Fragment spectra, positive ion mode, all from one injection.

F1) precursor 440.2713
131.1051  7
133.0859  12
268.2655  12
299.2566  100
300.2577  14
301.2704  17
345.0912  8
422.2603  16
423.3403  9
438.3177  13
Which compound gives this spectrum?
Neutral losses: H2O to 422.2603. No confident formula. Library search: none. Eluted at 334 s.

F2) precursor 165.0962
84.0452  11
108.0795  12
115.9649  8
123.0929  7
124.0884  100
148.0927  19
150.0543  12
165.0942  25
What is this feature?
No confident formula. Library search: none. Eluted at 477 s.

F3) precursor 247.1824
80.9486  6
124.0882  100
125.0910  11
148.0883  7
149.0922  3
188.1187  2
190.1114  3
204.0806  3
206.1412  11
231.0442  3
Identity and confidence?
Tentative formulas, best first: C15H23N2O+ 0.20. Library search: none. Eluted at 582 s.

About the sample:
Sample origin: Homo sapiens
Mass spectrometer: impact
Study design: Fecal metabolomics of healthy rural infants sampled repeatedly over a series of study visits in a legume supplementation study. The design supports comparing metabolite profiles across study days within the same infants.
Sample metadata: clinical group: healthy; method: C18 reverse phase, ESI positive, Maxis Impact HD; extract: ethanol-water (9:1); time: day 12; material: feces
Title: Malawi Legume Study
Accession: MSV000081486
